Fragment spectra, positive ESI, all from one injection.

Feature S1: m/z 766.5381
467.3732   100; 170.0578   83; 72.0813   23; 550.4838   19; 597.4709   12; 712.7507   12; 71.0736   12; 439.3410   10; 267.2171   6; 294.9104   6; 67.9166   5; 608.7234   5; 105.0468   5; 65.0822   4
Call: [M+H]+ of C43H76NO8P; a weak lead is CCC=CCC=CCC=CCC=CCCCCC(=O)OC(COC(=O)CCCCCCCC=CCCCCCCCC)COP(=O)(O)OCCN(C)C or something close to it. Observed at 623 s.

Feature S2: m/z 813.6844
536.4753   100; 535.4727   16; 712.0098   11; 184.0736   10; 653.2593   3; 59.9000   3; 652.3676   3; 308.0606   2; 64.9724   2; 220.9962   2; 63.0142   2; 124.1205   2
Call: Best ion formula, uncertain: C47H94N2O6P+. Observed at 614 s.

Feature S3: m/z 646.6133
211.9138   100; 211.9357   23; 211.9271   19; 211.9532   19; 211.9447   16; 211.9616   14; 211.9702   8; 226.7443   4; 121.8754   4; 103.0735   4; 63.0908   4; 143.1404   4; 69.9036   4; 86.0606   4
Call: Likely inorganic or metal-containing ion. A better scan would help confirm this. Observed at 579 s.

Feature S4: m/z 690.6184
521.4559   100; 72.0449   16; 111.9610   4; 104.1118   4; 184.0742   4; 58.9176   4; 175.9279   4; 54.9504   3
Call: Likely inorganic or metal-containing ion. A better scan would help confirm this. Observed at 605 s.

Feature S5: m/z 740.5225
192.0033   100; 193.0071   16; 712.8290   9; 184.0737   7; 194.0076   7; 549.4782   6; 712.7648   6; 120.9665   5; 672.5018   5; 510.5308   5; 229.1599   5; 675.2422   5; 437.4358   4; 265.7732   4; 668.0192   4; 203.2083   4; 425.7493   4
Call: Best ion formula, uncertain: C41H75NO8P+. Observed at 616 s.

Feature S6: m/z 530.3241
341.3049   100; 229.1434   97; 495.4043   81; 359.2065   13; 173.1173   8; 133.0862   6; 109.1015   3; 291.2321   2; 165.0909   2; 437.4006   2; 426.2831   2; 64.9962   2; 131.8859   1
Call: By mass alone: 173.1173 C9H17O3+, 133.0862 C6H13O3+. No confident formula. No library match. Observed at 558 s.

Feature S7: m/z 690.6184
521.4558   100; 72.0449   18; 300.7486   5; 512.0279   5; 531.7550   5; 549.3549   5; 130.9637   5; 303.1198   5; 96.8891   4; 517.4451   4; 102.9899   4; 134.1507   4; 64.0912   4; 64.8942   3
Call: Likely inorganic or metal-containing ion. A better scan would help confirm this. Observed at 602 s.

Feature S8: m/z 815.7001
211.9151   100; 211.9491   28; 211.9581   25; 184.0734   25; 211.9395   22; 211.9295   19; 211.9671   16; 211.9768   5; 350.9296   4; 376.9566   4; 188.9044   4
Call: Ion formula C47H96N2O6P+; adduct and structure open. Much of the strong signal is not assigned to this ion. Observed at 604 s.

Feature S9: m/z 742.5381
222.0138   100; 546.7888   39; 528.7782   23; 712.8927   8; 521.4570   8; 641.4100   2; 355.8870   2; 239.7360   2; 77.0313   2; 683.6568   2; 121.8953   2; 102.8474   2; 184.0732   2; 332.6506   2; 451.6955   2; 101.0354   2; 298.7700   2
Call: Best ion formula, uncertain: C41H77NO8P+. This spectrum alone may not be enough to confirm it. Observed at 622 s.

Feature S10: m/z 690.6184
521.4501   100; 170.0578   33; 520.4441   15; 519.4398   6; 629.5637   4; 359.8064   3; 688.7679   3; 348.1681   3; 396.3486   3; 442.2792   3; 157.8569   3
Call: Likely inorganic or metal-containing ion. A better scan would help confirm this. Observed at 608 s.

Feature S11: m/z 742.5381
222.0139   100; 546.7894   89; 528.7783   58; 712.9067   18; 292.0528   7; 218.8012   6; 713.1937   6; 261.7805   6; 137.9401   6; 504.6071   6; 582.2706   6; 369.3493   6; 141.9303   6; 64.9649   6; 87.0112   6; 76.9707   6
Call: Best ion formula, uncertain: C41H77NO8P+. This spectrum alone may not be enough to confirm it. Much of the strong signal is not assigned to this ion. Observed at 625 s.

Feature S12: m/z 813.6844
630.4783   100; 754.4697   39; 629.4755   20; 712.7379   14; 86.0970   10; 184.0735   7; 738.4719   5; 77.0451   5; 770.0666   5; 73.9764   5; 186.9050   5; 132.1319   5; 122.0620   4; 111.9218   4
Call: Best ion formula, uncertain: C47H94N2O6P+. Observed at 570 s.

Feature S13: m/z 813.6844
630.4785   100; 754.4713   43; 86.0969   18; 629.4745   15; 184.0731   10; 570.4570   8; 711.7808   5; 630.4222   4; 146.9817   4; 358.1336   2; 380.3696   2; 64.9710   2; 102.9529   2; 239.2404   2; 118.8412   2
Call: Best ion formula, uncertain: C47H94N2O6P+. Observed at 567 s.

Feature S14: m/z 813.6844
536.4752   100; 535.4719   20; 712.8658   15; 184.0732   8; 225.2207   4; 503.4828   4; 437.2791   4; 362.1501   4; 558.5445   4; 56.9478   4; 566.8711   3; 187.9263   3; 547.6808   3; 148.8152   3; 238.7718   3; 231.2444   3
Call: Best ion formula, uncertain: C47H94N2O6P+. Observed at 611 s.

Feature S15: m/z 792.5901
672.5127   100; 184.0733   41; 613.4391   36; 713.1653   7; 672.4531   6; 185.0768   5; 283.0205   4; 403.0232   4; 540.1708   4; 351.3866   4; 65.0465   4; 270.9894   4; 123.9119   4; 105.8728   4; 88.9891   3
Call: Ion C46H83NO7P+, likely [M+H]+ of C46H82NO7P; structure open. Class: Glycerophospholipids. Observed at 605 s.

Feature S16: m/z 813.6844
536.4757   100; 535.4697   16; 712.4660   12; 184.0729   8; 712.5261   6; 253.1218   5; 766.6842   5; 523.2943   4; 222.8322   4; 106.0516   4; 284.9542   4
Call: Best ion formula, uncertain: C47H94N2O6P+. Observed at 617 s.

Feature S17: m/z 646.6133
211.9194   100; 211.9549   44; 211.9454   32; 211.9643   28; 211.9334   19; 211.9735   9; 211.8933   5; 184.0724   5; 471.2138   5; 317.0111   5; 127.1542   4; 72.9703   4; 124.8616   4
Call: Likely inorganic or metal-containing ion. Observed at 567 s.

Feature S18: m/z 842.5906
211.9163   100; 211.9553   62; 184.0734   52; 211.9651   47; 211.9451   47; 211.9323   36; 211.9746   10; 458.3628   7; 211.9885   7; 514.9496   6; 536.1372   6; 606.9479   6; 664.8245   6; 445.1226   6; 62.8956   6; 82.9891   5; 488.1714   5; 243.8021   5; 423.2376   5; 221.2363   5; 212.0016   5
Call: Best ion formula, uncertain: C46H85NO10P+. A better scan would help confirm this. Much of the strong signal is not assigned to this ion. Observed at 610 s.

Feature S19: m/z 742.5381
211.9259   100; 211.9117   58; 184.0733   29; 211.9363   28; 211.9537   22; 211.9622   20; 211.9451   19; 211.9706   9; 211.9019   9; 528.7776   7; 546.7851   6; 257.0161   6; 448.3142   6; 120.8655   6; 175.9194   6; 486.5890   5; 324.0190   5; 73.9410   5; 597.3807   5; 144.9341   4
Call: Best ion formula, uncertain: C41H77NO8P+. A better scan would help confirm this. Much of the strong signal is not assigned to this ion. Observed at 577 s.

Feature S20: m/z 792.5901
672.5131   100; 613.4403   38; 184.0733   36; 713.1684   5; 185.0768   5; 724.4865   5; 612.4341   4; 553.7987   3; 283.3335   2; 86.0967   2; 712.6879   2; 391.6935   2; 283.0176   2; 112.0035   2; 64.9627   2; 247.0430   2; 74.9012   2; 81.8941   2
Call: Ion C46H83NO7P+, likely [M+H]+ of C46H82NO7P; structure open. Class: Glycerophospholipids. Observed at 601 s.

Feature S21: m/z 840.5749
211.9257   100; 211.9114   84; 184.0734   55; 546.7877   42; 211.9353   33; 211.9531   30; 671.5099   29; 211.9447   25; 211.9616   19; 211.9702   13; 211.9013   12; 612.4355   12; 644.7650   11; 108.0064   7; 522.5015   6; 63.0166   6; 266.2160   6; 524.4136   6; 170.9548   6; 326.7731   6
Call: Best ion formula, uncertain: C46H83NO10P+. Much of the strong signal is not assigned to this ion. Observed at 601 s.

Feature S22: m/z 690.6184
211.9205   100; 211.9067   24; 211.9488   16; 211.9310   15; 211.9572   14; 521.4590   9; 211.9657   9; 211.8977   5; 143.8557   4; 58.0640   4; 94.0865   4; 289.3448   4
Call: Likely inorganic or metal-containing ion. Observed at 599 s.

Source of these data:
Organism: Saccharomyces cerevisiae
Instrument: Q Exactive
This injection: method: LC-MS PRM, Q Exactive HF, C18 reverse phase; material: yeast lipid extract spiked with target lipid standards
Project: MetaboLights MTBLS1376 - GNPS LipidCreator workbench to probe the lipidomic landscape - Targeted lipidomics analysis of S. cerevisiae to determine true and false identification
